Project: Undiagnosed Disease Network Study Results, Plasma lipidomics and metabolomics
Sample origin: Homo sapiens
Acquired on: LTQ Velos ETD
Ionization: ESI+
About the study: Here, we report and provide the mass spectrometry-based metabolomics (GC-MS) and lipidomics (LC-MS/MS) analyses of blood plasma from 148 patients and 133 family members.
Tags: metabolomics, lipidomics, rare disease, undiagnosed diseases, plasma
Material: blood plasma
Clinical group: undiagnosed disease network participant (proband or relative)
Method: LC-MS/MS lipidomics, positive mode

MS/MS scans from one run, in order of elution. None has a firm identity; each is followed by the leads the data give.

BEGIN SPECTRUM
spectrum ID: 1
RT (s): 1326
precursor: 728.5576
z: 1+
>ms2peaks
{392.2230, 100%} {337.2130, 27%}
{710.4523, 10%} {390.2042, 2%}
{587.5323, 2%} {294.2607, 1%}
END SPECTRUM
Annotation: Composition C41H79NO7P+; not identified further. This scan alone may not settle the call.

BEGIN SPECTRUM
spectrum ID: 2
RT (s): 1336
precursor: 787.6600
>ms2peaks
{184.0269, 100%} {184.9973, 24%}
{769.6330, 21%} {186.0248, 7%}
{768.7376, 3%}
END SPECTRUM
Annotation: Ion formula probably C45H90N2O6P+. What was isolated is the M+2 isotope of that ion.

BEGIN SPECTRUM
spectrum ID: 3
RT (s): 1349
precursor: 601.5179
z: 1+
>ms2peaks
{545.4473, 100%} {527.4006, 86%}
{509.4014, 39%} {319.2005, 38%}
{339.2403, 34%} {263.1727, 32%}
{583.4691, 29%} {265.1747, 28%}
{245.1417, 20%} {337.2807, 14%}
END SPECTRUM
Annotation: Ion formula probably C39H69O4+. Some main peaks are unassigned, so the spectrum may be mixed.
